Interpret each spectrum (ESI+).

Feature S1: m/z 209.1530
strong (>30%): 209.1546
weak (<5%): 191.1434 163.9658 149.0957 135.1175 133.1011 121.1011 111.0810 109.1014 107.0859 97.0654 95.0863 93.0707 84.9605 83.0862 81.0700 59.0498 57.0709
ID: Ion C13H21O2+, likely [M+H]+ of C13H20O2; structure open. Confidence 0.90. It comes off at 14.2 min. CE 30.
Fragment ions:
  m/z 209.1546 precursor
  m/z 191.1434 C13H19O+ (loss of H2O)
  m/z 149.0957 C10H13O+ (loss of C3H8O)
  m/z 135.1175 C10H15+ (loss of C3H6O2)
  m/z 133.1011 C10H13+ (loss of C3H8O2)
  m/z 121.1011 C9H13+ (loss of C4H8O2)
  m/z 111.0810 C7H11O+ (loss of C6H10O)
  m/z 109.1014 C8H13+ (loss of C5H8O2)
  m/z 107.0859 C8H11+ (loss of C5H10O2)
  m/z 97.0654 C6H9O+ (loss of C7H12O)
  m/z 95.0863 C7H11+ (loss of C6H10O2)
  m/z 93.0707 C7H9+ (loss of C6H12O2)
  m/z 83.0862 C6H11+ (loss of C7H10O2)
  m/z 81.0700 C6H9+ (loss of C7H12O2)
  m/z 59.0498 C3H7O+ (loss of C10H14O)
  m/z 57.0709 C4H9+ (loss of C9H12O2)

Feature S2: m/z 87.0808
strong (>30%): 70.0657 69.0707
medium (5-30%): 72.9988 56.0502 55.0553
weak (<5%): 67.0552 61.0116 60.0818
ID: Losses from the precursor: H2O to 69.0707, CH4O to 55.0553. Low-mass fragments fit 69.0707 C5H9+, 56.0502 C3H6N+. It comes off at 14.4 min. CE 30.

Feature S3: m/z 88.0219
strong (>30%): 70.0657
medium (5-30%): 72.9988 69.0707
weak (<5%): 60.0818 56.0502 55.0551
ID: Not annotated. It comes off at 14.1 min. CE 30.

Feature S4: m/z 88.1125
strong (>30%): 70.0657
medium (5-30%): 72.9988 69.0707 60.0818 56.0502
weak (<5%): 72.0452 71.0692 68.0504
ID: No confident match or formula. It comes off at 14.1 min. CE 30.

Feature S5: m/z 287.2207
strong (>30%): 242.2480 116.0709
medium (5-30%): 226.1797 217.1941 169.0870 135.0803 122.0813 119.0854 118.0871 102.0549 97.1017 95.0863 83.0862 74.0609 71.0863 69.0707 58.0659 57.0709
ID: Tentative composition C16H31O4+. Some main peaks are unassigned, so the spectrum may be mixed. It comes off at 14.0 min. CE 30.

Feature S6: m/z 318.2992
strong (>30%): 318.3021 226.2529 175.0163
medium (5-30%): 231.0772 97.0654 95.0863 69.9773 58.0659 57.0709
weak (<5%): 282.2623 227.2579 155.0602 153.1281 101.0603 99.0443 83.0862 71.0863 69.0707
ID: Tentative composition C18H40NO3+. The call may need more than this one scan. Confidence 0.82. It comes off at 14.3 min. CE 30.
Fragment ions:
  m/z 318.3021 precursor
  m/z 226.2529 C15H32N+ (loss of C3H8O3)
  m/z 153.1281 C10H17O+ (loss of C8H23NO2)
  m/z 101.0603 C5H9O2+
  m/z 99.0443 C5H7O2+
  m/z 97.0654 C6H9O+
  m/z 95.0863 C7H11+
  m/z 83.0862 C6H11+
  m/z 71.0863 C5H11+
  m/z 69.0707 C5H9+
  m/z 58.0659 C3H8N+
  m/z 57.0709 C4H9+

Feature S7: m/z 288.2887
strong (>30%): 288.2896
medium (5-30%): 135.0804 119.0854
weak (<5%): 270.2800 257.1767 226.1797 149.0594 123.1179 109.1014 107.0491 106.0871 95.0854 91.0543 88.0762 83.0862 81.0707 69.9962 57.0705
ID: Ion C17H38NO2+, likely [M+NH4]+ of C17H34O2; structure open. It comes off at 14.5 min. CE 30.

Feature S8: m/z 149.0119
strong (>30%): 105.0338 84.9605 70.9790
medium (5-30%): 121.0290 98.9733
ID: Likely inorganic or metal-containing ion. Confidence 0.65. It comes off at 14.2 min. CE 30.

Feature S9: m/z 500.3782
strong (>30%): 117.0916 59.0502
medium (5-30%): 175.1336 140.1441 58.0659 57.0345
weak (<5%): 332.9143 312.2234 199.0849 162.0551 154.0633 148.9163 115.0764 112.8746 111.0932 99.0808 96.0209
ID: Likely PPG (8), CC(O)COC(C)COC(C)COC(C)COC(C)COC(C)COC(C)COC(C)CO (C24H50O9, [M+NH4]+). Class: Organooxygen compounds. Confidence 0.71. It comes off at 14.1 min. CE 30.
Chance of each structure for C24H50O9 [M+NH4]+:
  PPG (8), CC(O)COC(C)COC(C)COC(C)COC(C)COC(C)COC(C)COC(C)CO (0.71)
  CC(O)COC(C)COC(C)COC(C)COCC(C)OCC(C)OCC(C)OCC(C)O (0.06)
  other (0.23)
Fragment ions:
  m/z 175.1336 C9H19O3+
  m/z 162.0551 C9H8NO2+
  m/z 117.0916 C6H13O2+
  m/z 115.0764 C6H11O2+
  m/z 99.0808 C6H11O+
  m/z 59.0502 C3H7O+
  m/z 57.0345 C3H5O+

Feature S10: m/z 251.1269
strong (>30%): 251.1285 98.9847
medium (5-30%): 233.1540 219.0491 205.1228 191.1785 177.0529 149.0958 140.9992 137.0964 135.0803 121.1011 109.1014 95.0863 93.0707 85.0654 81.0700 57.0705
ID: Tentative composition C14H19O4+. Confidence 0.86. It comes off at 14.5 min. CE 30.
Fragment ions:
  m/z 251.1285 precursor
  m/z 205.1228 C13H17O2+ (loss of CH2O2)
  m/z 149.0958 C10H13O+ (loss of C4H6O3)
  m/z 137.0964 C9H13O+ (loss of C5H6O3)
  m/z 135.0803 C9H11O+ (loss of C5H8O3)
  m/z 121.1011 C9H13+ (loss of C5H6O4)
  m/z 109.1014 C8H13+ (loss of C6H6O4)
  m/z 95.0863 C7H11+ (loss of C7H8O4)
  m/z 93.0707 C7H9+ (loss of C7H10O4)
  m/z 85.0654 C5H9O+ (loss of C9H10O3)
  m/z 81.0700 C6H9+ (loss of C8H10O4)
  m/z 57.0705 C4H9+ (loss of C10H10O4)

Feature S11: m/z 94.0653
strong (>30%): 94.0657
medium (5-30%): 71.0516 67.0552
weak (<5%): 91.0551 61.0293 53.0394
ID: Tentative composition C6H8N+. This scan alone may not settle the call. It comes off at 14.3 min. CE 30.

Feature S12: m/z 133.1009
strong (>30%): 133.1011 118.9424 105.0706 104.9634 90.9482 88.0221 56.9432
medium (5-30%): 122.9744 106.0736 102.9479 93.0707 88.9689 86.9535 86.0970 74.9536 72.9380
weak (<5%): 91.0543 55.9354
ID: The ion is C10H13+. Some main peaks are unassigned, so the spectrum may be mixed. The spectrum may be mixed. It comes off at 14.0 min. CE 30.

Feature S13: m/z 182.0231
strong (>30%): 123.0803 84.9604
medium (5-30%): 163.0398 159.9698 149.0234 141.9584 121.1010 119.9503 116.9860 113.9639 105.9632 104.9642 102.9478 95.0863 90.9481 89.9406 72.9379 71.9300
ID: Likely inorganic or metal-containing ion. Confidence 0.80. It comes off at 14.6 min. CE 30.

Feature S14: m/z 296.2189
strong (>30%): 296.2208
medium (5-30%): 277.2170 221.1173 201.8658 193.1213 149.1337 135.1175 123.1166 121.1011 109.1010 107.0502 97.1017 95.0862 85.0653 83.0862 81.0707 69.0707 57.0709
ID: Tentative composition C15H31NNaO3+. This ion alone may not settle the call. Confidence 0.89. It comes off at 14.7 min. CE 30.
Fragment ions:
  m/z 296.2208 precursor
  m/z 193.1213 C10H18NaO2+ (loss of C5H13NO)
  m/z 149.1337 C11H17+ (loss of C4H14NNaO3)
  m/z 135.1175 C10H15+ (loss of C5H16NNaO3)
  m/z 123.1166 C9H15+ (loss of C6H16NNaO3)
  m/z 121.1011 C9H13+ (loss of C6H18NNaO3)
  m/z 109.1010 C8H13+ (loss of C7H18NNaO3)
  m/z 107.0502 C7H7O+ (loss of C8H24NNaO2)
  m/z 97.1017 C7H13+ (loss of C8H18NNaO3)
  m/z 95.0862 C7H11+
  m/z 85.0653 C5H9O+
  m/z 83.0862 C6H11+
  m/z 81.0707 C6H9+
  m/z 69.0707 C5H9+
  m/z 57.0709 C4H9+

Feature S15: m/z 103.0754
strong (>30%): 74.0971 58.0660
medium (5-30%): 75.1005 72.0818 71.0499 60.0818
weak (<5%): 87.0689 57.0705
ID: Tentative composition C5H11O2+. It comes off at 14.4 min. CE 30.

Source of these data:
Organism or sample type: Homo sapiens
MS platform: Agilent 6545 QTOF
This injection: extract: 80% methanol; strain: MDA-MB-231; material: breast cancer cells; genotype: KDM2B knockdown (shKDM2B); chromatography: Reversed phase; Agilent InfityLab Poroshell 120 SB-C18 (100 x 2.1mm, 2.7um)
Dataset: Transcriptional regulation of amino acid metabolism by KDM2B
